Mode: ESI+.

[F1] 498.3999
(83.086,47) C6H11+
(85.102,606) C6H13+
(87.045,69) C4H7O2+
(87.081,175) C5H11O+
(89.060,1000) C4H9O2+
(99.117,67) C7H15+
(103.076,87) C5H11O2+
(131.107,73) C7H15O2+
(133.086,668) C6H13O3+
(141.164,84) C10H21+
(177.112,119) C8H17O4+
(185.190,83) C12H25O+
(221.139,55) C10H21O5+
(229.217,90) C14H29O2+
(239.149,177) C10H23O6+
(243.232,198) C15H31O2+
(287.258,49)
(481.374,78) C25H53O8+
ID: Tentatively CCCCCCCCCCCOCCOCCOCCOCCOCCOCCOCCO or a related isomer (C25H52O8, [M+NH4]+). Class: Organooxygen compounds. RT = 6.5 min

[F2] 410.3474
(83.086,63) C6H11+
(85.102,385) C6H13+
(87.045,52) C4H7O2+
(89.060,1000)
(99.117,31)
(103.076,33)
(117.091,33)
(131.107,76) C7H15O2+
(133.086,89)
(141.164,32)
(147.102,38)
(177.112,103)
(229.216,163)
(393.321,114) C21H45O6+
ID: Tentatively 2-[2-[2-[2-(2-undecoxyethoxy)ethoxy]ethoxy]ethoxy]ethanol, CCCCCCCCCCCOCCOCCOCCOCCOCCO or a related isomer (C21H44O6, [M+NH4]+). Class: Organooxygen compounds. RT = 6.5 min

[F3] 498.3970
(83.086,50) C6H11+
(85.102,576) C6H13+
(87.045,63) C4H7O2+
(87.081,169) C5H11O+
(89.060,1000) C4H9O2+
(99.117,61) C7H15+
(103.076,91) C5H11O2+
(131.107,56) C7H15O2+
(133.086,785) C6H13O3+
(141.164,75) C10H21+
(177.113,109) C8H17O4+
(185.190,70) C12H25O+
(221.138,83)
(229.217,66) C14H29O2+
(239.149,201) C10H23O6+
(243.232,247) C15H31O2+
(287.258,50)
(481.373,72) C25H53O8+
ID: Tentatively CCCCCCCCCCCOCCOCCOCCOCCOCCOCCOCCO or a related isomer (C25H52O8, [M+NH4]+). RT = 6.5 min

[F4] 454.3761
(83.086,51) C6H11+
(85.102,702) C6H13+
(87.045,60) C4H7O2+
(87.081,155) C5H11O+
(89.060,1000) C4H9O2+
(99.117,75) C7H15+
(103.076,110) C5H11O2+
(131.107,66) C7H15O2+
(133.086,435) C6H13O3+
(141.164,89) C10H21+
(177.112,218) C8H17O4+
(185.190,83) C12H25O+
(195.123,151) C8H19O5+
(229.217,70) C14H29O2+
(235.154,41) C11H23O5+
(239.149,43) C10H23O6+
(243.232,237) C15H31O2+
(437.348,130) C23H49O7+
ID: Tentatively CCCCCCCCCCCOCCOCCOCCOCCOCCOCCO or a related isomer (C23H48O7, [M+NH4]+). Class: Organooxygen compounds. RT = 6.5 min

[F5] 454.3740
(83.086,52) C6H11+
(85.102,764) C6H13+
(87.045,58) C4H7O2+
(87.081,131) C5H11O+
(89.060,1000) C4H9O2+
(99.117,68) C7H15+
(103.076,103) C5H11O2+
(131.107,54) C7H15O2+
(133.086,498) C6H13O3+
(141.164,76) C10H21+
(177.112,188) C8H17O4+
(185.190,51) C12H25O+
(195.123,114) C8H19O5+
(229.216,79) C14H29O2+
(239.149,103) C10H23O6+
(243.232,176) C15H31O2+
(437.348,131) C23H49O7+
ID: Tentatively CCCCCCCCCCCOCCOCCOCCOCCOCCOCCO or a related isomer (C23H48O7, [M+NH4]+). Class: Organooxygen compounds. RT = 6.6 min

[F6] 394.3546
(83.086,89) C6H11+
(85.102,900) C6H13+
(87.045,86) C4H7O2+
(87.081,210) C5H11O+
(89.060,1000)
(90.064,71)
(99.117,97) C7H15+
(103.076,189) C5H11O2+
(131.107,102) C7H15O2+
(133.086,176)
(141.164,106) C10H21+
(147.102,71) C7H15O3+
(185.190,111)
(229.216,121)
(243.232,346)
(273.243,107)
(349.295,984) C19H41O5+
(394.355,165) precursor
ID: Likely formula C21H44O5 ([M+NH4]+, ion C21H48NO5+). This scan alone may not settle the call. RT = 6.6 min

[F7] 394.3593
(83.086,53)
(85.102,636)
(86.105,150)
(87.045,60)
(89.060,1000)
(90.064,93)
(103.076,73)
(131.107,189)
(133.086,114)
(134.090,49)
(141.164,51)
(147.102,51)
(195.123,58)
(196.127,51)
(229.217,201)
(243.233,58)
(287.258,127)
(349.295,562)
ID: By mass alone: 141.164 C10H21+, 131.107 C7H15O2+, 103.076 C5H11O2+, 89.060 C4H9O2+, 87.045 C4H7O2+, 85.102 C6H13+, 83.086 C6H11+. No confident formula. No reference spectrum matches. RT = 6.6 min

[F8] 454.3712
(83.086,44) C6H11+
(85.102,582) C6H13+
(87.045,46) C4H7O2+
(87.081,43) C5H11O+
(89.060,1000) C4H9O2+
(97.102,35)
(99.117,74) C7H15+
(103.076,64) C5H11O2+
(131.107,45) C7H15O2+
(133.086,545) C6H13O3+
(141.164,35)
(177.112,145) C8H17O4+
(195.123,45) C8H19O5+
(229.216,44)
(239.149,122) C10H23O6+
(243.232,80) C15H31O2+
(273.243,36)
(437.346,141)
ID: Tentatively CCCCCCCCCCCOCCOCCOCCOCCOCCOCCO or a related isomer (C23H48O7, [M+NH4]+). Class: Organooxygen compounds. RT = 6.6 min

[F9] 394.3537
(83.086,52) C6H11+
(85.102,1000) C6H13+
(89.060,509)
(90.064,43)
(99.117,52) C7H15+
(133.086,448)
(141.164,91) C10H21+
(151.097,152) C6H15O4+
(151.190,49)
(191.128,96) C9H19O4+
(199.206,129) C13H27O+
(226.967,39)
(243.234,42)
(349.295,671) C19H41O5+
(394.354,193) precursor
ID: Best ion formula, uncertain: C21H48NO5+. This scan alone may not settle the call. RT = 6.7 min

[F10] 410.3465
(83.086,108) C6H11+
(85.102,873) C6H13+
(87.045,100) C4H7O2+
(87.081,102) C5H11O+
(89.060,1000)
(99.118,58) C7H15+
(101.060,159) C5H9O2+
(117.091,58) C6H13O2+
(131.107,102) C7H15O2+
(133.086,246)
(141.164,76) C10H21+
(151.097,61) C6H15O4+
(177.113,76)
(185.190,58) C12H25O+
(195.123,88) C8H19O5+
(229.217,135)
(243.232,60)
(393.322,139) C21H45O6+
ID: Tentatively 2-[2-[2-[2-(2-undecoxyethoxy)ethoxy]ethoxy]ethoxy]ethanol, CCCCCCCCCCCOCCOCCOCCOCCOCCO or a related isomer (C21H44O6, [M+NH4]+). Class: Organooxygen compounds. RT = 6.8 min

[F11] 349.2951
(81.071,63) C6H9+
(85.102,841) C6H13+
(87.045,83) C4H7O2+
(89.060,1000)
(97.102,54) C7H13+
(107.086,80) C8H11+
(109.102,64) C8H13+
(111.118,57) C8H15+
(131.108,77) C7H15O2+
(133.087,182)
(133.101,54) C10H13+
(151.097,70) C6H15O4+
(171.117,87)
(283.697,64)
(299.203,167)
(314.668,53)
(317.213,149)
(331.231,74)
ID: Likely formula C19H40O5 ([M+H]+, ion C19H41O5+). Class: Organooxygen compounds. RT = 6.8 min.
Candidates for C19H40O5 [M+H]+, with the chance of each: 0.08 CCCCCCCCCCOCCOCCOCCOCC(C)O (in silico); 0.03 CCCCCCCCCCOCC(C)OCCOCCOCCO (in silico); 0.03 CCCCCCCCCCOCCOCCOCCOCCCO (in silico); 0.86 none of these

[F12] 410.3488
(85.102,619) C6H13+
(89.060,1000)
(99.117,68) C7H15+
(101.061,55) C5H9O2+
(105.882,40)
(131.107,114) C7H15O2+
(133.086,211)
(141.164,108) C10H21+
(141.856,44)
(151.829,49)
(175.791,46)
(177.112,113)
(195.123,103) C8H19O5+
(229.216,137)
(243.233,70)
(273.243,50)
(319.157,48)
(393.321,155) C21H45O6+
ID: Tentatively 2-[2-[2-[2-(2-undecoxyethoxy)ethoxy]ethoxy]ethoxy]ethanol, CCCCCCCCCCCOCCOCCOCCOCCOCCO or a related isomer (C21H44O6, [M+NH4]+). RT = 6.8 min

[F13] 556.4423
(83.086,45) C6H11+
(85.102,410) C6H13+
(87.045,89) C4H7O2+
(89.060,1000) C4H9O2+
(99.117,48) C7H15+
(117.091,65) C6H13O2+
(131.107,152) C7H15O2+
(133.086,126) C6H13O3+
(141.164,43) C10H21+
(147.102,34)
(177.112,86) C8H17O4+
(185.191,55) C12H25O+
(195.123,32)
(229.216,189) C14H29O2+
(273.243,69) C16H33O3+
(287.258,102) C17H35O3+
ID: Tentatively Octaethylene glycol monododecyl ether, CCCCCCCCCCCCOCCOCCOCCOCCOCCOCCOCCOCCO or a related isomer (C28H58O9, [M+NH4]+). RT = 6.8 min

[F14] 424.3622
(83.086,106) C6H11+
(85.102,993) C6H13+
(87.045,119) C4H7O2+
(87.081,74) C5H11O+
(89.060,1000)
(97.102,62) C7H13+
(99.118,103) C7H15+
(117.092,83) C6H13O2+
(133.086,508)
(133.101,71) C10H13+
(141.164,135) C10H21+
(175.135,61) C9H19O3+
(185.191,126) C12H25O+
(191.128,59) C9H19O4+
(239.149,56) C10H23O6+
(273.242,245)
(349.295,190) C19H41O5+
(407.341,92)
ID: [M+NH4]+ of C22H46O6; probably Laureth-5, CCCCCCCCCCCCOCCOCCOCCOCCOCCO or a near isomer. RT = 6.8 min

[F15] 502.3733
(85.102,182) C6H13+
(87.045,95) C4H7O2+
(89.060,1000)
(91.055,88) C7H7+
(93.070,71) C7H9+
(119.086,70) C9H11+
(121.065,504) C8H9O+
(133.086,669)
(147.081,82) C10H11O+
(149.096,63) C10H13O+
(163.112,79) C11H15O+
(165.091,364) C10H13O2+
(177.113,148)
(209.118,117) C12H17O3+
(247.206,244) C17H27O+
(291.231,387)
(359.207,504) C18H31O7+
(485.347,249) C27H49O7+
ID: Tentatively CCCCCCCCCc1ccc(OCCOCCOCCOCCOCCOCCO)cc1 or a related isomer (C27H48O7, [M+NH4]+). Class: Benzene and substituted derivatives. RT = 6.9 min.
Candidates for C27H48O7 [M+NH4]+, with the chance of each: 0.21 CCCCCCC(C)(C)c1ccc(OCCOCCOCCOCCOCCOCCO)cc1; 0.14 CCCCCCCCCc1ccc(OCCOCCOCCOCCOCCOCCO)cc1; 0.65 none of these

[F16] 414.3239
(85.102,207) C6H13+
(89.060,490)
(93.070,98) C7H9+
(95.050,35)
(119.049,35)
(119.086,49) C9H11+
(121.065,736) C8H9O+
(133.086,244)
(145.101,34)
(147.081,47) C10H11O+
(165.091,398) C10H13O2+
(177.113,64)
(209.118,106) C12H17O3+
(247.205,44)
(271.154,1000) C14H23O5+
(273.186,35)
(291.232,59)
(397.296,63) C23H41O5+
ID: Likely formula C23H40O5 ([M+NH4]+, ion C23H44NO5+). RT = 6.9 min.
Candidates for C23H40O5 [M+NH4]+, with the chance of each: 0.30 CCCCCCC(C)(C)c1ccc(OCCOCCOCCOCCO)cc1; 0.70 none of these

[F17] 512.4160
(83.086,68) C6H11+
(85.102,529) C6H13+
(87.045,69) C4H7O2+
(87.081,40) C5H11O+
(89.060,1000) C4H9O2+
(99.117,53) C7H15+
(103.076,40) C5H11O2+
(117.091,93) C6H13O2+
(131.107,167) C7H15O2+
(133.086,157) C6H13O3+
(141.164,73) C10H21+
(177.112,50) C8H17O4+
(185.191,57) C12H25O+
(229.217,227) C14H29O2+
(273.244,114) C16H33O3+
(287.257,95)
ID: Tentatively Dodecylheptaglycol, CCCCCCCCCCCCOCCOCCOCCOCCOCCOCCOCCO or a related isomer (C26H54O8, [M+NH4]+). Class: Organooxygen compounds. RT = 6.9 min

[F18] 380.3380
(85.102,185) C6H13+
(87.045,61) C4H7O2+
(89.060,1000)
(131.107,98) C7H15O2+
(133.086,248)
(147.102,87) C7H15O3+
(195.123,35)
(209.139,99) C9H21O5+
(223.154,77) C10H23O5+
(229.216,95)
(287.259,46) C17H35O3+
(305.269,48) C17H37O4+
(363.311,53) C20H43O5+
ID: [M+NH4]+ of C20H42O5; probably 3,6,9,12-Tetraoxatetracosan-1-ol, CCCCCCCCCCCCOCCOCCOCCOCCO or a near isomer. Class: Organooxygen compounds. RT = 7.0 min.
Candidates for C20H42O5 [M+NH4]+, with the chance of each: 0.29 3,6,9,12-Tetraoxatetracosan-1-ol, CCCCCCCCCCCCOCCOCCOCCOCCO; 0.07 CCCCCCCCCCOCCOCCOCC(C)OCC(C)O (in silico); 0.64 none of these

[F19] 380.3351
(85.102,206) C6H13+
(87.045,48) C4H7O2+
(89.060,1000)
(103.076,164) C5H11O2+
(107.071,130) C4H11O3+
(133.086,152)
(147.102,157) C7H15O3+
(161.118,36)
(195.123,65) C8H19O5+
(209.139,107) C9H21O5+
(223.154,204) C10H23O5+
(229.216,38)
(247.227,70) C14H31O3+
(363.311,141) C20H43O5+
ID: [M+NH4]+ of C20H42O5; probably 3,6,9,12-Tetraoxatetracosan-1-ol, CCCCCCCCCCCCOCCOCCOCCOCCO or a near isomer. Class: Organooxygen compounds. RT = 7.0 min.
Candidates for C20H42O5 [M+NH4]+, with the chance of each: 0.28 3,6,9,12-Tetraoxatetracosan-1-ol, CCCCCCCCCCCCOCCOCCOCCOCCO; 0.07 CCCCCCCCCCOCCOCCOCC(C)OCC(C)O (in silico); 0.65 none of these

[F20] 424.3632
(83.086,97) C6H11+
(85.102,1000) C6H13+
(87.045,85) C4H7O2+
(87.081,107) C5H11O+
(89.060,659)
(97.102,42) C7H13+
(99.117,128) C7H15+
(103.076,92) C5H11O2+
(117.091,93) C6H13O2+
(131.107,40) C7H15O2+
(133.086,95)
(141.164,170) C10H21+
(175.133,54) C9H19O3+
(185.190,143) C12H25O+
(229.216,91) C14H29O2+
(243.232,96)
(273.243,204)
(407.337,107) C22H47O6+
ID: [M+NH4]+ of C22H46O6; probably Laureth-5, CCCCCCCCCCCCOCCOCCOCCOCCOCCO or a near isomer. RT = 7.0 min

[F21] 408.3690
(83.086,35)
(85.102,340) C6H13+
(87.045,65) C4H7O2+
(89.060,1000)
(103.076,37)
(131.107,224) C7H15O2+
(141.164,50) C10H21+
(147.102,54) C7H15O3+
(227.201,72)
(229.217,306)
(229.238,31)
(287.259,173)
(363.311,453) C20H43O5+
ID: Best ion formula, uncertain: C22H50NO5+. RT = 7.1 min.
Candidates for C22H46O5 [M+NH4]+, with the chance of each: 0.09 1-[2-[2-[2-(2-ethoxyethoxy)ethoxy]ethoxy]ethoxy]dodecane, CCCCCCCCCCCCOCCOCCOCCOCCOCC; 0.05 2-[2-[2-(2-tetradecoxyethoxy)ethoxy]ethoxy]ethanol, CCCCCCCCCCCCCCOCCOCCOCCOCCO; 0.86 none of these

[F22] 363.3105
(83.086,71) C6H11+
(84.090,32)
(85.102,346) C6H13+
(86.105,152)
(87.045,122) C4H7O2+
(88.048,39)
(89.060,1000)
(90.064,439)
(91.064,213)
(97.102,31)
(131.107,81) C7H15O2+
(132.111,53)
(231.223,38)
(289.266,36)
ID: Tentatively 3,6,9,12-Tetraoxatetracosan-1-ol, CCCCCCCCCCCCOCCOCCOCCOCCO or a related isomer (C20H42O5, [M+H]+). Class: Organooxygen compounds. This scan alone may not settle the call. RT = 7.1 min.
Candidates for C20H42O5 [M+H]+, with the chance of each: 0.27 3,6,9,12-Tetraoxatetracosan-1-ol, CCCCCCCCCCCCOCCOCCOCCOCCO; 0.03 2-[2-[2-[2-(3-methylundecoxy)ethoxy]ethoxy]ethoxy]ethanol, CCCCCCCCC(C)CCOCCOCCOCCOCCO; 0.70 none of these

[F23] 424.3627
(83.086,87) C6H11+
(85.102,1000) C6H13+
(87.045,83) C4H7O2+
(87.081,59) C5H11O+
(89.060,837)
(99.117,103) C7H15+
(103.076,119) C5H11O2+
(117.091,87) C6H13O2+
(131.107,92) C7H15O2+
(133.086,170)
(141.164,132) C10H21+
(147.102,60) C7H15O3+
(185.190,121) C12H25O+
(191.128,65) C9H19O4+
(229.216,134) C14H29O2+
(243.233,89)
(273.243,117)
(407.337,151) C22H47O6+
ID: [M+NH4]+ of C22H46O6; probably Laureth-5, CCCCCCCCCCCCOCCOCCOCCOCCOCCO or a near isomer. Class: Organooxygen compounds. RT = 7.1 min

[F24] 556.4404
(85.102,203) C6H13+
(87.045,53) C4H7O2+
(89.060,1000) C4H9O2+
(97.102,40)
(99.923,34)
(117.091,62) C6H13O2+
(133.086,597) C6H13O3+
(177.112,182) C8H17O4+
(257.249,91) C16H33O2+
(322.924,37)
(371.227,54) C16H35O9+
(539.416,103) C28H59O9+
ID: Tentatively Octaethylene glycol monododecyl ether, CCCCCCCCCCCCOCCOCCOCCOCCOCCOCCOCCOCCO or a related isomer (C28H58O9, [M+NH4]+). Class: Organooxygen compounds. RT = 7.1 min.
Candidates for C28H58O9 [M+NH4]+, with the chance of each: 0.58 Octaethylene glycol monododecyl ether, CCCCCCCCCCCCOCCOCCOCCOCCOCCOCCOCCOCCO; 0.42 none of these

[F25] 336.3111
(83.086,104) C6H11+
(85.102,758) C6H13+
(87.081,63) C5H11O+
(89.060,252)
(99.081,47) C6H11O+
(99.117,82) C7H15+
(101.097,48) C6H13O+
(103.076,573) C5H11O2+
(117.091,1000) C6H13O2+
(141.164,74) C10H21+
(145.123,184) C8H17O2+
(151.097,334) C6H15O4+
(161.117,113) C8H17O3+
(179.127,56)
(203.201,60) C12H27O2+
(243.232,210) C15H31O2+
(301.274,42) C18H37O3+
(319.285,392) C18H39O4+
ID: Tentatively Triethylene Glycol Monododecyl Ether, CCCCCCCCCCCCOCCOCCOCCO or a related isomer (C18H38O4, [M+NH4]+). RT = 7.2 min

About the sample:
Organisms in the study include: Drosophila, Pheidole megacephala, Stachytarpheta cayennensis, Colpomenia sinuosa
MS platform: Q Exactive
Extract: methanol (100%)
Latitude and longitude as deposited: 21.64 N, 158.05 W
Method: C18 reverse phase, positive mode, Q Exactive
Material: seawater dissolved organic matter
Project: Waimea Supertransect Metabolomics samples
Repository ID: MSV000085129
